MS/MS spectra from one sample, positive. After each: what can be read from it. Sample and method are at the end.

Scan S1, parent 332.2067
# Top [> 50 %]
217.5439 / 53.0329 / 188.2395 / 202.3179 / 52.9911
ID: Tentative composition C16H30NO6+. Another ion of the same compound would help confirm this. Some main peaks are unassigned, so the spectrum may be mixed. RT 16.4 min. CE 30.

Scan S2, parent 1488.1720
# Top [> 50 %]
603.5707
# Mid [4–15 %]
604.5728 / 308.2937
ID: Tentative composition C84H165N2O14P2+. Another ion of the same compound would help confirm this. Some main peaks are unassigned, so the spectrum may be mixed. RT 16.3 min. CE 30.

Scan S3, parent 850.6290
# Top [> 50 %]
146.9816 [C2H5NaO4P+] / 667.5631
# High [15–50 %]
791.5551 [C44H81NaO8P+] / 850.6310 [precursor] / 645.5848 [C45H75NO+•]
# Mid [4–15 %]
184.0732 / 668.5691 / 681.5861 / 95.0856 [C7H11+] / 666.4674
ID: Tentative composition C47H90NNaO8P+. RT 16.3 min. CE 30.

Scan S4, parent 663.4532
# Top [> 50 %]
339.2892 / 495.2654 [C30H40O4P+] / 363.2888 / 551.3285 [C34H48O4P+]
# High [15–50 %]
340.2928 / 364.2922 / 95.0853 [C7H11+] / 81.0697 [C6H9+] / 439.2028 [C26H32O4P+] / 607.3915 [C38H56O4P+]
ID: C42H64O4P+; most likely C42H63O4P as [M+H]+. No structure assigned. (p = 0.98) The spectrum may be mixed. RT 16.4 min. CE 30.
Possible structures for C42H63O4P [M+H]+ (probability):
- Tris(2,4-di-tert-butylphenyl)phosphate, CC(C)(C)c1ccc(OP(=O)(Oc2ccc(C(C)(C)C)cc2C(C)(C)C)Oc2ccc(C(C)(C)C)cc2C(C)(C)C)c(C(C)(C)C)c1, p=28%
- tris(3,5-ditert-butylphenyl) phosphate, CC(C)(C)c1cc(OP(=O)(Oc2cc(C(C)(C)C)cc(C(C)(C)C)c2)Oc2cc(C(C)(C)C)cc(C(C)(C)C)c2)cc(C(C)(C)C)c1, p=4%
- tris(2,5-ditert-butylphenyl) phosphate, CC(C)(C)c1ccc(C(C)(C)C)c(OP(=O)(Oc2cc(C(C)(C)C)ccc2C(C)(C)C)Oc2cc(C(C)(C)C)ccc2C(C)(C)C)c1, p=3%
- not listed, p=65%

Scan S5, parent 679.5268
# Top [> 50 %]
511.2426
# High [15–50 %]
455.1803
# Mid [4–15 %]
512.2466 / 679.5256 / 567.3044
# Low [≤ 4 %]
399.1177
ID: Ion formula C42H72NaO5+; adduct and structure open. Another ion of the same compound would help confirm this. Some main peaks are unassigned, so the spectrum may be mixed. The spectrum may be mixed. RT 16.4 min. CE 30.

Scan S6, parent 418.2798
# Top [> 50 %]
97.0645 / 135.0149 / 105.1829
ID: Tentative composition C21H40NO7+. This scan alone may not settle the call. The spectrum may be mixed. RT 16.4 min. CE 30.

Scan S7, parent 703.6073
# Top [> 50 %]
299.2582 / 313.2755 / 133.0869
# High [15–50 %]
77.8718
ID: Tentative composition C44H80NO5+. What was isolated is the M+1 isotope of that ion. (p = 0.72). RT 16.4 min. CE 30.

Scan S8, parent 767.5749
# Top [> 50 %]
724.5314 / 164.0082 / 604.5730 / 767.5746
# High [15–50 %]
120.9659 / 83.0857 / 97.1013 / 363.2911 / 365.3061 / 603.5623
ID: Tentative composition C42H82NNaO7P+. What was isolated is the M+1 isotope of that ion. (p = 0.70). RT 16.4 min. CE 30.

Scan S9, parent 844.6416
# Top [> 50 %]
339.2893 [C21H39O3+]
# High [15–50 %]
392.2940 [C27H38NO+] / 307.2999
# Mid [4–15 %]
95.0856 [C7H11+] / 184.0741 / 102.1278 [C6H16N+] / 97.0644 [C6H9O+] / 109.1014 [C8H13+]
ID: Probably PS O-41:2, C47H90NO9P, as [M+H]+. (p = 0.87). RT 16.4 min. CE 30.

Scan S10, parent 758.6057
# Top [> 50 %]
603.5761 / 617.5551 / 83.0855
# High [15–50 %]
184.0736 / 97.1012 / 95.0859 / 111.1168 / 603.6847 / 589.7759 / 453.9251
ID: Small ions: 111.1168 C8H15+, 97.1012 C7H13+, 83.0855 C6H11+. No confident formula. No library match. RT 16.3 min. CE 30.

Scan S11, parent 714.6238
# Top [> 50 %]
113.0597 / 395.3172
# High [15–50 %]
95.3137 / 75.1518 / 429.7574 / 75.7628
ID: Tentative composition C42H84NO7+. Some main peaks are unassigned, so the spectrum may be mixed. The spectrum may be mixed. RT 16.4 min. CE 30.

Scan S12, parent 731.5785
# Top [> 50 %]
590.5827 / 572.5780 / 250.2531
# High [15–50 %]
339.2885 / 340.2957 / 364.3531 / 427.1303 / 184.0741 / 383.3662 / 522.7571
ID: Ion formula C41H81NO7P+; adduct and structure open. What was isolated is the M+1 isotope of that ion. The spectrum may be mixed. RT 16.4 min. CE 30.

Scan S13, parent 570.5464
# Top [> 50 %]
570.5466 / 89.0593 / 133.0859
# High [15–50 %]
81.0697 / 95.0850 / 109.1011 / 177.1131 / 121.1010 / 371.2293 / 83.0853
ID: Small ions: 133.0859 C6H13O3+, 121.1010 C9H13+, 109.1011 C8H13+, 95.0850 C7H11+, 89.0593 C4H9O2+, 83.0853 C6H11+, 81.0697 C6H9+. No confident formula. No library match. The spectrum may be mixed. RT 16.4 min. CE 30.

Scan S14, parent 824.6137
# Top [> 50 %]
146.9816 [C2H5NaO4P+] / 641.5484
# High [15–50 %]
619.5616 [C38H76NaO4+] / 765.5381 [C42H79NaO8P+] / 824.6146 [precursor]
# Mid [4–15 %]
184.0731 / 642.5555 / 766.5421
# Low [≤ 4 %]
430.7951 / 808.3864
ID: Probably PC 37:1, C45H88NO8P, as [M+Na]+. (p = 0.76). RT 16.4 min. CE 30.

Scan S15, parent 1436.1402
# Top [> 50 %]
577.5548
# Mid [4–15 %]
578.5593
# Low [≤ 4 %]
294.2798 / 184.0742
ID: Tentative composition C80H161N2O14P2+. Another ion of the same compound would help confirm this. Some main peaks are unassigned, so the spectrum may be mixed. RT 16.4 min. CE 30.

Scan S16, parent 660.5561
# Top [> 50 %]
341.3049 [C21H41O3+] / 172.2317
ID: C41H74NO5+; most likely C41H70O5 as [M+NH4]+. No structure assigned. This scan alone may not settle the call. (p = 0.93). RT 16.4 min. CE 30.

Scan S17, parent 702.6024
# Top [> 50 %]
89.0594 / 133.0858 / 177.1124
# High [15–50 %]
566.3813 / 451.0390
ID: Tentative composition C44H80NO5+. (p = 0.64). RT 16.4 min. CE 30.
Possible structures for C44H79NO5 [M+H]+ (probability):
- Aramchol, CCCCCCCCCCCCCCCCCCCC(=O)NC1CCC2(C)C(C1)CC(O)C1C2CC(O)C2(C)C(C(C)CCC(=O)O)CCC12, p=30%
- not listed, p=70%

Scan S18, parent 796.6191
# Top [> 50 %]
737.5454 [C41H79NaO7P+] / 146.9813 [C2H5NaO4P+]
# High [15–50 %]
591.5739 [C42H73N+•] / 86.0962 [C5H12N+] / 796.6193 [precursor] / 613.5507 [C39H74NaO3+] / 85.1010 [C6H13+]
# Mid [4–15 %]
738.5410 [C40H78NNaO7P+] / 184.0736 / 592.5760
ID: Tentative composition C44H88NNaO7P+. (p = 0.76). RT 16.4 min. CE 30.

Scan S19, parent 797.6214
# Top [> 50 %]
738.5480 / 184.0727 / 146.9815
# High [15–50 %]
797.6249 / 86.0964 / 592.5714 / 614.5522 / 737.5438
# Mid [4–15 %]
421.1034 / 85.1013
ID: Tentative composition C44H88NNaO7P+. What was isolated is the M+1 isotope of that ion. (p = 0.74). RT 16.4 min. CE 30.

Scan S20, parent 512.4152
# Top [> 50 %]
89.0596 [C4H9O2+] / 133.0857 [C6H13O3+]
# High [15–50 %]
256.2643 / 58.0879 / 55.0831 / 177.1126 [C8H17O4+] / 223.7540 / 490.1503 / 401.8013
ID: Tentatively Dodecylheptaglycol, CCCCCCCCCCCCOCCOCCOCCOCCOCCOCCOCCO or a related isomer (C26H54O8, [M+NH4]+). This scan alone may not settle the call. (p = 0.50). RT 16.4 min. CE 30.
Possible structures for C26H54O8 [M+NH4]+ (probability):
- Dodecylheptaglycol, CCCCCCCCCCCCOCCOCCOCCOCCOCCOCCOCCO, p=30%
- CCCCCCOCCOCCOCCOCCOCCOCCOCCOCCCCCC, p=7%
- not listed, p=63%

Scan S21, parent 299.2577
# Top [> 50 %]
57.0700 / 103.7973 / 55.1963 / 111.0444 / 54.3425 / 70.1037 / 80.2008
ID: Tentative composition C18H35O3+. May be an in-source fragment. Some main peaks are unassigned, so the spectrum may be mixed. RT 16.4 min. CE 30.

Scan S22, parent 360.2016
# Top [> 50 %]
88.1120 [C5H14N+] / 327.8420 / 103.9897
# High [15–50 %]
74.0960 [C4H12N+]
ID: Tentative composition C17H30NO7+. Another ion of the same compound would help confirm this. (p = 0.84) The spectrum may be mixed. RT 16.4 min. CE 30.

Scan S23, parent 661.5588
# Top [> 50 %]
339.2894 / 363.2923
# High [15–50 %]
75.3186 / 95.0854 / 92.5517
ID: Tentative composition C41H74NO5+. What was isolated is the M+1 isotope of that ion. (p = 0.70). RT 16.4 min. CE 30.

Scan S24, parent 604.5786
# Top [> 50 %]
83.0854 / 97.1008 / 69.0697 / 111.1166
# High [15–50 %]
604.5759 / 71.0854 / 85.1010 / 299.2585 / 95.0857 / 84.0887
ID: Small ions: 111.1166 C8H15+, 97.1008 C7H13+, 95.0857 C7H11+, 85.1010 C6H13+, 83.0854 C6H11+, 71.0854 C5H11+, 69.0697 C5H9+. No confident formula. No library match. RT 16.4 min. CE 30.

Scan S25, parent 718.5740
# Top [> 50 %]
577.5546 [C38H73O3+]
# High [15–50 %]
85.1010 [C6H13+]
# Mid [4–15 %]
578.5583 / 294.2790 [C19H36NO+] / 99.1166 [C7H15+] / 113.1322 [C8H17+]
# Low [≤ 4 %]
97.1010 / 127.1477 / 83.0853 / 251.2369
ID: A weak lead: PE O-35:1, C40H80NO7P, [M+H]+. (p = 0.50). RT 16.4 min. CE 30.

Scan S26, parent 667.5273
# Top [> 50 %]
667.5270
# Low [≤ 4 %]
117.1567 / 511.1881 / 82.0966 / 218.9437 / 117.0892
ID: Ion formula C41H72NaO5+; adduct and structure open. Another ion of the same compound would help confirm this. RT 16.3 min. CE 30.

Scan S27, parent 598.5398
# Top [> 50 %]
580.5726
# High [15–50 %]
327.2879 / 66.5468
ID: Tentative composition C36H72NO5+. This scan alone may not settle the call. Some main peaks are unassigned, so the spectrum may be mixed. RT 16.4 min. CE 30.

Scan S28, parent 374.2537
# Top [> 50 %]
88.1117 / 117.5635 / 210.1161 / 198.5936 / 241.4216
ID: Tentative composition C19H36NO6+. This scan alone may not settle the call. Some main peaks are unassigned, so the spectrum may be mixed. The spectrum may be mixed. RT 16.4 min. CE 30.

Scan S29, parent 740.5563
# Top [> 50 %]
421.3308 [C26H45O4+]
# High [15–50 %]
697.5142 [C38H75NaO7P+] / 201.1633 [C15H21+] / 577.5530 / 164.0081 [C2H8NNaO4P+] / 85.0646 [C5H9O+] / 159.1015 [C8H15O3+] / 81.0697 [C6H9+] / 95.0852 [C7H11+] / 131.0855 [C10H11+]
ID: Probably PE O-35:1, C40H80NO7P, as [M+Na]+. (p = 0.78) The spectrum may be mixed. RT 16.4 min. CE 30.

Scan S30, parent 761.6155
# Top [> 50 %]
620.5758
# High [15–50 %]
602.5872 [C40H76NO2+] / 250.2528 [C17H32N+]
# Mid [4–15 %]
184.0719 [C9H12O4+•] / 619.5638 [C40H75O4+] / 394.3700 / 95.0854 [C7H11+] / 83.0855 [C6H11+] / 81.0699 [C6H9+] / 621.5857
ID: A weak lead: PE-Cer 40:1;O3, C42H85N2O7P, [M+H]+. (p = 0.56) The spectrum may be mixed. RT 16.4 min. CE 30.

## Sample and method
Source: Caenorhabditis elegans
Instrument: Thermo Orbitrap ID-X Tribrid
Time: day 1 adult
Method: positive mode lipidomics, C18
Genotype: wild type
Material: whole worms (day 1 adults)
Medium: NGM plates with OP50, 51 mM NaCl
Run details: sample source: C.Elegans tissue
Title: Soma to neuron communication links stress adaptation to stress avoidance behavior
